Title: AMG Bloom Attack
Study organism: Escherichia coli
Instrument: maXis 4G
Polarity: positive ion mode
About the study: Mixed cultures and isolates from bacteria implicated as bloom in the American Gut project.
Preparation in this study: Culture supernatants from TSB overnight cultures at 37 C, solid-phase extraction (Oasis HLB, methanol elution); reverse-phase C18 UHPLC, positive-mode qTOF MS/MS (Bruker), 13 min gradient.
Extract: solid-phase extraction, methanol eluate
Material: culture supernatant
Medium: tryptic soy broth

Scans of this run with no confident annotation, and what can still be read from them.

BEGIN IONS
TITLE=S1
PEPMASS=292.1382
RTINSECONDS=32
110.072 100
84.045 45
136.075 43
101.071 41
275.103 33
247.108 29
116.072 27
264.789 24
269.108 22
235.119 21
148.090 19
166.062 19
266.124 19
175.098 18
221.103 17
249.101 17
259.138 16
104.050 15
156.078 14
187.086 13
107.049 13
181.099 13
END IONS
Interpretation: Fragments with one fitting formula: 116.072 C5H10NO2+, 101.071 C4H9N2O+, 84.045 C4H6NO+. Often a marker: 84.045 (glutamate or glutamine fragment); isomers are possible. Tentative formulas, best first: C12H22NO7+ 0.25. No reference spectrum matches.

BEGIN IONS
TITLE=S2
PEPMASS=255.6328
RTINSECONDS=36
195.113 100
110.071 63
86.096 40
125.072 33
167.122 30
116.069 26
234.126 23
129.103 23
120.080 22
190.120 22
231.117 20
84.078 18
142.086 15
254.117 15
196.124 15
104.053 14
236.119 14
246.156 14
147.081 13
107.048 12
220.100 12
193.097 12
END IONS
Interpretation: No formula scored well. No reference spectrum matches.

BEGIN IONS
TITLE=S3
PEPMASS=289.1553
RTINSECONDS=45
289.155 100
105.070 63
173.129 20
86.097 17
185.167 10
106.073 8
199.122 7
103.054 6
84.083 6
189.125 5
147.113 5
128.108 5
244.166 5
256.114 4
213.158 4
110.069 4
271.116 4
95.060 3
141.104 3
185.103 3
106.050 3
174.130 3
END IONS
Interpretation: Tentative composition C16H21N2O3+.
Peak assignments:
  289.155 C16H21N2O3+ (precursor)
  199.122 C13H15N2+ loss of C3H6O3
  189.125 C8H17N2O3+
  173.129 C8H17N2O2+
  147.113 C6H15N2O2+
  128.108 C7H14NO+
  106.050 C3H8NO3+
  105.070 C8H9+
  103.054 C8H7+
  95.060 C5H7N2+
  86.097 C5H12N+

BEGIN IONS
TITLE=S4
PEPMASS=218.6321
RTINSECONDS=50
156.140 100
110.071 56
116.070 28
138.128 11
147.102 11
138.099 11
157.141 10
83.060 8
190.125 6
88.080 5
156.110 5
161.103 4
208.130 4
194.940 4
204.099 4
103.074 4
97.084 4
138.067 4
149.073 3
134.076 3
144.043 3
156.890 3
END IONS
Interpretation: No formula scored well. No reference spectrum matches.

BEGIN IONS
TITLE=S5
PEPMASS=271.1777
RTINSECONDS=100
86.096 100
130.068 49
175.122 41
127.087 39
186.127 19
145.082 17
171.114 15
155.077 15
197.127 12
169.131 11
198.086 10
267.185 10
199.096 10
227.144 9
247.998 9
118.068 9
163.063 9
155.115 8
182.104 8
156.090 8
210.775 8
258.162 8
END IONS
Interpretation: Fragments with one fitting formula: 86.096 C5H12N+. Often a marker: 86.096 (leucine or isoleucine immonium); isomers are possible. No formula scored well. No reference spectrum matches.

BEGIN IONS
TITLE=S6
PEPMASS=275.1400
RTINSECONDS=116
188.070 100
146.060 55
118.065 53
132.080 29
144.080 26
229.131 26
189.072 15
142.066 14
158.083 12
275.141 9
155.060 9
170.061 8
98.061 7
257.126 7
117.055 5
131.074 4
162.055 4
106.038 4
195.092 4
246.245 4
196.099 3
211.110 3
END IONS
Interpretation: [M+H]+ of C15H18N2O3; a weak lead is 3-(1H-indol-3-yl)-2-(2-methylpropanamido)propanoic acid, CC(C)C(=O)NC(Cc1c[nH]c2ccccc12)C(=O)O or something close to it.
Peak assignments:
  275.141 C15H19N2O3+ (precursor)
  257.126 C15H17N2O2+ loss of H2O
  229.131 C14H17N2O+ loss of CH2O2
  188.070 C11H10NO2+ loss of C4H9NO
  170.061 C11H8NO+
  162.055 C9H8NO2+
  155.060 C10H7N2+
  146.060 C9H8NO+
  144.080 C10H10N+
  142.066 C10H8N+
  132.080 C9H10N+
  118.065 C8H8N+
  117.055 C5H9O3+
  98.061 C5H8NO+

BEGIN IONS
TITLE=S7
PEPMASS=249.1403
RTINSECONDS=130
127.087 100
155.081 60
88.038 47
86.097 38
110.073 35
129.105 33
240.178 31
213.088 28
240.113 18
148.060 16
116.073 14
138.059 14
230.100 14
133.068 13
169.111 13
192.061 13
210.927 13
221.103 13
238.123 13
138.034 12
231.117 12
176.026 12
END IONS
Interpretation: Fragments with one fitting formula: 86.097 C5H12N+. Often a marker: 86.097 (leucine or isoleucine immonium); isomers are possible. No formula scored well. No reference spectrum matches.

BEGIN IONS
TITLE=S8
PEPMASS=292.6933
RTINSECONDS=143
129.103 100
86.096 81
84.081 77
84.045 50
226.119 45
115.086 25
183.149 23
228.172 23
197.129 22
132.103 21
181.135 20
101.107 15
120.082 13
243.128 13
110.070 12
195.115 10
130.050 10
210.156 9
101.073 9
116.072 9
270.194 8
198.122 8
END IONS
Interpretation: Fragments with one fitting formula: 86.096 C5H12N+, 84.081 C5H10N+, 84.045 C4H6NO+. Often a marker: 86.096 (leucine or isoleucine immonium), 84.081 (lysine or pipecolate immonium), 84.045 (glutamate or glutamine fragment); isomers are possible. No formula scored well. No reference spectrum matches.

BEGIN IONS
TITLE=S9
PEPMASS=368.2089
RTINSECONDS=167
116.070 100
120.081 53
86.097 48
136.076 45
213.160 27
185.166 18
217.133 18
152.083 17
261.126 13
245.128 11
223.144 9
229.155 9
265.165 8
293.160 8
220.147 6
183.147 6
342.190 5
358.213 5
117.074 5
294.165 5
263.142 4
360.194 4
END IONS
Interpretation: Fragments with one fitting formula: 120.081 C8H10N+, 116.070 C5H10NO2+, 86.097 C5H12N+. Often a marker: 120.081 (phenylalanine immonium), 86.097 (leucine or isoleucine immonium); isomers are possible. No formula scored well. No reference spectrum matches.

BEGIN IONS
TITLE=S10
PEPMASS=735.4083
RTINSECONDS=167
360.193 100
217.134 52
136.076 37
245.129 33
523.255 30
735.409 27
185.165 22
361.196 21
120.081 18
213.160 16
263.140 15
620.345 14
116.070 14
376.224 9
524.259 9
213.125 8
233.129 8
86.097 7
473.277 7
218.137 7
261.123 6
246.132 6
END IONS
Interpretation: [M+H]+ of C39H54N6O8; a weak lead is CC(C)CC(N)C(=O)NC(C(=O)NC(Cc1ccc(O)cc1)C(=O)N1CCCC1C(=O)NC(Cc1ccccc1)C(=O)N1CCCC1C(=O)O)C(C)C or something close to it.
Peak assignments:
  735.409 C39H55N6O8+ (precursor)
  620.345 C34H46N5O6+
  523.255 C28H35N4O6+
  261.123 C14H17N2O3+
  245.129 C14H17N2O2+
  233.129 C13H17N2O2+
  217.134 C13H17N2O+
  213.160 C11H21N2O2+
  213.125 C10H17N2O3+
  185.165 C10H21N2O+
  136.076 C8H10NO+
  120.081 C8H10N+
  116.070 C5H10NO2+
  86.097 C5H12N+
Chance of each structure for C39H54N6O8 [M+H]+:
  CC(C)CC(N)C(=O)NC(C(=O)NC(Cc1ccc(O)cc1)C(=O)N1CCCC1C(=O)NC(Cc1ccccc1)C(=O)N1CCCC1C(=O)O)C(C)C 38%
  CCC(C)C(NC(=O)C(N)C(C)C)C(=O)NC(Cc1ccc(O)cc1)C(=O)N1CCCC1C(=O)NC(Cc1ccccc1)C(=O)N1CCCC1C(=O)O (in silico) 3%
  other 59%

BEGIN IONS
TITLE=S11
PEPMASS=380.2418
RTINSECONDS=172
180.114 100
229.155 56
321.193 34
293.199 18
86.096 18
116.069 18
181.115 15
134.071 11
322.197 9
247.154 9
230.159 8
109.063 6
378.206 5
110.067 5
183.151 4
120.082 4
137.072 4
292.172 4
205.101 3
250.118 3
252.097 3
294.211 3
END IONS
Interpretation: Fragments with one fitting formula: 116.069 C5H10NO2+, 86.096 C5H12N+. Often a marker: 86.096 (leucine or isoleucine immonium); isomers are possible. No formula scored well. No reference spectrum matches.

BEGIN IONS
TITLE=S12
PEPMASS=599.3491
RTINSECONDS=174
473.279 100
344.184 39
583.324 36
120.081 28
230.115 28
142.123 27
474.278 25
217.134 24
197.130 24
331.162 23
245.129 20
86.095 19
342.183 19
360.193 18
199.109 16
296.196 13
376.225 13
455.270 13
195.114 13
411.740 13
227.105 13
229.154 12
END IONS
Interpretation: Fragments with one fitting formula: 120.081 C8H10N+, 86.095 C5H12N+. Often a marker: 120.081 (phenylalanine immonium), 86.095 (leucine or isoleucine immonium); isomers are possible. No formula scored well. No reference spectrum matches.

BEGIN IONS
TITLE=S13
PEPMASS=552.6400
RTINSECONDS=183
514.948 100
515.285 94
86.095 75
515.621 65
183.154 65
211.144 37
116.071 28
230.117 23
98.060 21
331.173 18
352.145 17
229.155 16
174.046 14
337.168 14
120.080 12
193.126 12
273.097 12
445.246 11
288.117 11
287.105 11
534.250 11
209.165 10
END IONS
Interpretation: Fragments with one fitting formula: 116.071 C5H10NO2+, 86.095 C5H12N+. Often a marker: 86.095 (leucine or isoleucine immonium); isomers are possible. No formula scored well. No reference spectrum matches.

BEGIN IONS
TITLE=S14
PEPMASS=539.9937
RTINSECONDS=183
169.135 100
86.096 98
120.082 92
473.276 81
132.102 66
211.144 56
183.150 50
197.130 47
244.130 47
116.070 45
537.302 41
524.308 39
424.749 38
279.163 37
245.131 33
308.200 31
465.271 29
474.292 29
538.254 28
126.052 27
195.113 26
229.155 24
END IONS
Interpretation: Fragments with one fitting formula: 116.070 C5H10NO2+, 86.096 C5H12N+. Often a marker: 86.096 (leucine or isoleucine immonium); isomers are possible. No formula scored well. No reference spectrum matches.

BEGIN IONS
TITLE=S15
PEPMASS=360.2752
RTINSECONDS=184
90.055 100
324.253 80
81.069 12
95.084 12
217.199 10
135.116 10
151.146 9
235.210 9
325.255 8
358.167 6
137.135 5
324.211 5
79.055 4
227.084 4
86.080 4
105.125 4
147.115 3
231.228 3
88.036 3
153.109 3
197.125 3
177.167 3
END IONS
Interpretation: Tentative composition C19H38NO5+.
Peak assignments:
  324.253 C19H34NO3+ loss of 2 H2O
  151.146 C11H19+
  135.116 C10H15+
  95.084 C7H11+
  90.055 C3H8NO2+
  81.069 C6H9+
  79.055 C6H7+
